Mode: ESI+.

{"SpectrumId": 1, "Precursor": 359.1044, "productMz": [79.0514,85.0621,86.0602,86.0971,88.0212,95.0521,100.0369,112.0757,113.0605,117.0014,120.0771,123.0568,125.0811,130.0877,132.0488,142.0855,159.0580,167.0806,168.0926,172.9778,175.0856,181.1302,184.1010,185.1019,243.1181,248.9380,261.1273,284.9968], "abundance": [716,1541,2300,2039,1388,2300,781,1323,2278,933,1041,759,716,651,825,4231,955,673,759,737,781,781,759,651,716,694,10000,694], "ion": ["","","C4H8NO+","C5H12N+","C3H6NS+","","","C6H10NO+","C6H9O2+","C4H5O2S+","","","","C6H12NO2+","C5H10NOS+","C7H12NO2+","","C8H11N2O2+ loss of C3H13O5PS","","","C10H11N2O+ loss of CH13O6PS","","","","","","C11H21N2O3S+ loss of H3PO4",""]}
Annotation: Ion C11H24N2O7PS+, likely [M+H]+ of C11H23N2O7PS; structure open. Likely class: Organic phosphoric acids and derivatives. (p = 0.88). Observed at 2.0 min.
Possible structures for C11H23N2O7PS [M+H]+ (probability): Phosphopantetheine, CC(C)(COP(=O)(O)O)C(O)C(=O)NCCC(=O)NCCS (46%); 4'-Phosphopantetheine, CC(C)(COO[PH](=O)O)C(O)C(=O)NCCC(=O)NCCS (6%); CC(C)(CO)C(OP(=O)(O)O)C(=O)NCCC(=O)NCCS (4%); CC(CO)(COO[PH](=O)O)CC(=O)NCCC(=O)NCCS (in silico) (4%); other (40%)

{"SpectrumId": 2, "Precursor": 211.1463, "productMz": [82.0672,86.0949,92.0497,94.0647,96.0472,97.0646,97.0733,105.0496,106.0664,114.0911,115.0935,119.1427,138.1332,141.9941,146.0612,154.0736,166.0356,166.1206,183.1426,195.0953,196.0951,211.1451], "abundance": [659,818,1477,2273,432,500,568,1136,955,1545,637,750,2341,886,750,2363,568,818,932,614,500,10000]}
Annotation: Tentative composition C11H19N2O2+. A better scan would help confirm this. Observed at 2.5 min.

{"SpectrumId": 3, "Precursor": 359.1043, "productMz": [80.0286,86.0606,86.0969,88.0207,90.0379,94.0639,98.9837,113.0580,114.0318,117.0417,119.0530,125.0753,130.0858,132.0454,139.0874,141.0688,142.0876,158.0267,159.0588,173.9601,184.0965,185.1269,189.0902,190.0512,202.1575,226.0948,261.1272,262.1358], "abundance": [1360,3574,826,3547,1147,1013,987,1760,1120,880,800,1920,2666,1306,960,1013,6187,1040,1920,1040,906,1013,826,800,853,800,10000,1387], "ion": ["","C4H8NO+","C5H12N+","C3H6NS+","C3H8NS+","C6H8N+","H4O4P+","","CH9NO3P+","","C5H11OS+","","C6H12NO2+","C8H6NO+","","","C7H12NO2+","C6H8NO2S+","C6H11N2OS+","C4HNO5P+ loss of C7H23NO2S","C9H14NO3+ loss of C2H10NO4PS","C9H17N2O2+ loss of C2H7O5PS","","C10H8NO3+ loss of CH16NO4PS","","","C11H21N2O3S+ loss of H3PO4",""]}
Annotation: Tentatively Phosphopantetheine, CC(C)(COP(=O)(O)O)C(O)C(=O)NCCC(=O)NCCS (C11H23N2O7PS, [M+H]+). (p = 0.68). Observed at 2.1 min.
Possible structures for C11H23N2O7PS [M+H]+ (probability): Phosphopantetheine, CC(C)(COP(=O)(O)O)C(O)C(=O)NCCC(=O)NCCS (68%); 4'-Phosphopantetheine, CC(C)(COO[PH](=O)O)C(O)C(=O)NCCC(=O)NCCS (11%); CC(C)(CO)C(OP(=O)(O)O)C(=O)NCCC(=O)NCCS (3%); other (18%)

{"SpectrumId": 4, "Precursor": 123.0556, "productMz": [79.0380,80.0494,81.0527,96.0433,123.0563], "abundance": [387,8018,829,3179,10000], "ion": ["","C5H6N+ loss of HNCO","","C5H6NO+ loss of HCN","C6H7N2O+ (precursor)"]}
Annotation: Likely Nicotinamide, NC(=O)c1cccnc1 (C6H6N2O, [M+H]+). Likely class: Pyridines and derivatives. (p = 0.89). Observed at 2.2 min.
Possible structures for C6H6N2O [M+H]+ (probability): Nicotinamide, NC(=O)c1cccnc1 (89%); other (11%)

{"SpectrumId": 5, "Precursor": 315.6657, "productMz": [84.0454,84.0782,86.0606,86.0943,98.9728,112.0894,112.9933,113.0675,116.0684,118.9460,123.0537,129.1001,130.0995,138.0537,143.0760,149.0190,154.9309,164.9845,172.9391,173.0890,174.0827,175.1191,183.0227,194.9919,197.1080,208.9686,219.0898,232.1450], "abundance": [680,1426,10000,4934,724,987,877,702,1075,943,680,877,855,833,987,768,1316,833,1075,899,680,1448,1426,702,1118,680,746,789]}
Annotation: Small ions: 86.0606 C4H8NO+, 84.0454 C4H6NO+. No formula scored well. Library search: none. Observed at 2.2 min.

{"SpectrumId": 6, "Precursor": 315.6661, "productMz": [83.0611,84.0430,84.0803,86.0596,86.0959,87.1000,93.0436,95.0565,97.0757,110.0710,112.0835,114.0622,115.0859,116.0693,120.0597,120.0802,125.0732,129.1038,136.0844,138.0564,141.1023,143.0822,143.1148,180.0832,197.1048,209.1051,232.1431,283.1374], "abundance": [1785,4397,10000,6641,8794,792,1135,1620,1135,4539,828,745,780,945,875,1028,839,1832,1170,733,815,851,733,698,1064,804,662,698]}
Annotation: Small ions: 115.0859 C5H11N2O+, 86.0959 C5H12N+, 86.0596 C4H8NO+, 84.0803 C5H10N+, 83.0611 C4H7N2+. Possible markers: 86.0959 (leucine or isoleucine immonium), 84.0803 (lysine or pipecolate immonium). No formula scored well. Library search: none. Observed at 2.3 min.

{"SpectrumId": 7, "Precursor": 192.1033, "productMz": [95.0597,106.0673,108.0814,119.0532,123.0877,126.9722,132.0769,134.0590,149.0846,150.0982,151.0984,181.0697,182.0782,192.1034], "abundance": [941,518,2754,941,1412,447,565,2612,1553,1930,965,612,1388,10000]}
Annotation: Ion formula C11H14NO2+; adduct and structure open. A better scan would help confirm this. Observed at 2.6 min.

{"SpectrumId": 8, "Precursor": 220.1194, "productMz": [79.0560,81.0511,81.0754,84.9582,85.0648,90.0561,91.0573,95.0486,96.0786,98.0237,100.0443,110.0556,112.0751,113.0615,116.0349,120.0825,124.0767,134.0965,142.0854,150.9735,160.0926,174.1130,184.0974,190.9578,195.9634,202.1095,203.1118,220.1195], "abundance": [1570,836,1089,734,2659,4102,633,4937,810,6479,836,684,1646,1292,1797,684,7036,633,1721,709,785,1620,2253,1494,911,4683,1544,10000], "ion": ["","","","","C5H9O+ loss of C4H9NO4","C3H8NO2+ loss of C6H10O3","","C6H7O+ loss of C3H11NO4","","C4H4NO2+ loss of C5H14O3","","","C6H10NO+ loss of C3H8O4","","C4H6NO3+ from *C(=O)NCCC(=O)O","C8H10N+ loss of CH8O5","C7H10NO+ loss of C2H8O4","","C7H12NO2+ loss of C2H6O3","","","C8H16NO3+ loss of CH2O2","C9H14NO3+ loss of 2 H2O","","","C9H16NO4+ loss of H2O","","C9H18NO5+ (precursor)"]}
Annotation: Likely pantothenic acid, CC(C)(CO)C(O)C(=O)NCCC(=O)O (C9H17NO5, [M+H]+). Likely class: Organooxygen compounds. (p = 0.90). Observed at 2.0 min.
Possible structures for C9H17NO5 [M+H]+ (probability): pantothenic acid, CC(C)(CO)C(O)C(=O)NCCC(=O)O (90%); other (10%)

{"SpectrumId": 9, "Precursor": 412.2111, "productMz": [77.0435,83.0658,84.0448,84.0804,85.0290,86.0969,91.0560,104.1092,107.0495,110.0698,111.0749,118.0718,120.0808,121.0775,124.9992,130.0683,132.0804,133.0688,134.0747,144.0756,178.0673,184.0742,196.1372,203.0792,223.0905,313.1693,328.0701,351.1255], "abundance": [960,1100,2225,4614,890,9624,937,2389,1124,937,1311,984,2295,1147,8218,1311,2155,1007,1007,1451,984,10000,1241,913,960,937,1194,984], "ion": ["","","C4H6NO+","C5H10N+","C4H5O2+","C5H12N+","","","C7H7O+","","","","C8H10N+","","C2H6O4P+","","C9H10N+","","","","","","","","","","",""]}
Annotation: Ion C17H35NO8P+, likely [M+H]+ of C17H34NO8P; structure open. A better scan would help confirm this. (p = 0.71). Observed at 2.5 min.

{"SpectrumId": 10, "Precursor": 412.2115, "productMz": [84.0431,84.0808,86.0976,87.1003,93.0715,95.0600,98.9821,103.0570,104.1072,110.0696,111.0958,124.9997,143.1171,149.1031,155.0767,178.1366,181.1070,184.0745,185.0808,185.1020,201.1227,338.1873,412.2081], "abundance": [555,1447,8071,419,608,629,1048,839,5327,944,576,5850,723,430,692,472,430,10000,482,566,608,419,1876], "ion": ["C4H6NO+","C5H10N+","C5H12N+","","C7H9+","","","","C5H14NO+","","","C2H6O4P+","","","","","C7H17O5+","","","","","","C17H35NO8P+ (precursor)"]}
Annotation: A weak lead: LPC 9:1;O, C17H34NO8P, [M+H]+. (p = 0.84). Observed at 2.5 min.

{"SpectrumId": 11, "Precursor": 460.1775, "productMz": [76.0208,79.0530,84.0463,84.0806,85.0393,86.0959,86.9924,91.0539,92.0164,93.0700,98.0066,108.0909,110.0712,119.0623,120.0814,129.1041,130.0504,131.0449,144.0119,153.0937,177.0356,179.0516,185.0426,207.1153,228.1029,231.0424,385.1449,460.1760], "abundance": [4548,4214,10000,1719,5693,6118,1978,1349,1534,6636,1719,2274,2698,2347,7983,1405,3049,3752,1886,1793,9780,2107,2163,1775,1349,2311,1682,3013], "ion": ["C2H6NS+","C6H7+","","C5H10N+","C3H5N2O+","C5H12N+","","C7H7+","C2H6NOS+","C7H9+","C4H4NS+","","C5H8N3+","C4H11N2S+","C8H10N+","","C5H8NO3+","C4H7N2O3+","C5H6NO2S+","","","C10H11OS+","C12H9S+","","","","C17H25N2O6S+ loss of C2H5NO2","C19H30N3O8S+ (precursor)"]}
Annotation: Tentative composition C19H30N3O8S+. (p = 0.61). Observed at 2.5 min.
Possible structures for C19H29N3O8S [M+H]+ (probability): CCC=CC=CC(CC(=O)O)SCC(NC(=O)CCC(N)C(=O)O)C(=O)NCC(=O)O (in silico) (10%); other (90%)

{"SpectrumId": 12, "Precursor": 123.0559, "productMz": [78.0317,80.0491,96.0444,106.0356,123.0557], "abundance": [1287,4094,2339,994,10000], "ion": ["","C5H6N+ loss of HNCO","C5H6NO+ loss of HCN","","C6H7N2O+ (precursor)"]}
Annotation: Likely Nicotinamide, NC(=O)c1cccnc1 (C6H6N2O, [M+H]+). Likely class: Pyridines and derivatives. (p = 0.88). Observed at 2.5 min.
Possible structures for C6H6N2O [M+H]+ (probability): Nicotinamide, NC(=O)c1cccnc1 (88%); other (12%)

{"SpectrumId": 13, "Precursor": 276.1818, "productMz": [84.0823,85.0280,86.0979,98.0617,103.0534,115.0761,120.0811,129.1028,276.1836], "abundance": [2206,10000,947,724,900,433,616,413,1096], "ion": ["C5H10N+ loss of C8H16O5","C4H5O2+ loss of C9H21NO3","C5H12N+ loss of C8H14O5","C5H8NO+ loss of C8H18O4","C8H7+ loss of C5H19NO5","C6H11O2+ loss of C7H15NO3","C8H10N+ loss of C5H16O5","","C13H26NO5+ (precursor)"]}
Annotation: A weak lead: CAR 6:0;O, C13H25NO5, [M+H]+. (p = 0.56). Observed at 2.3 min.

{"SpectrumId": 14, "Precursor": 123.0557, "productMz": [78.0254,80.0495,96.0441,97.0477,106.0298,123.0553], "abundance": [242,5903,1091,270,303,10000], "ion": ["","C5H6N+ loss of HNCO","C5H6NO+ loss of HCN","","C6H4NO+ loss of NH3","C6H7N2O+ (precursor)"]}
Annotation: Likely Nicotinamide, NC(=O)c1cccnc1 (C6H6N2O, [M+H]+). Likely class: Pyridines and derivatives. (p = 0.88). Observed at 2.1 min.
Possible structures for C6H6N2O [M+H]+ (probability): Nicotinamide, NC(=O)c1cccnc1 (88%); other (12%)

{"SpectrumId": 15, "Precursor": 276.1809, "productMz": [84.0455,84.0801,85.0280,85.0842,86.0960,91.0537,95.0619,104.0549,110.0726,115.0867,120.0851,131.9721,136.0750,165.0566,193.1015], "abundance": [859,1906,10000,419,1581,639,450,513,670,712,597,419,1121,408,408], "ion": ["C4H6NO+ loss of C9H20O4","C5H10N+ loss of C8H16O5","C4H5O2+ loss of C9H21NO3","","C5H12N+ loss of C8H14O5","C7H7+ loss of C6H19NO5","","","","","","","C8H10NO+ loss of C5H16O4","",""]}
Annotation: Likely the lipid CAR 6:0;O (C13H25NO5, [M+H]+). A better scan would help confirm this. (p = 0.72). Observed at 2.3 min.

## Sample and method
Sample origin: Mus musculus
Instrument: maXis
Sample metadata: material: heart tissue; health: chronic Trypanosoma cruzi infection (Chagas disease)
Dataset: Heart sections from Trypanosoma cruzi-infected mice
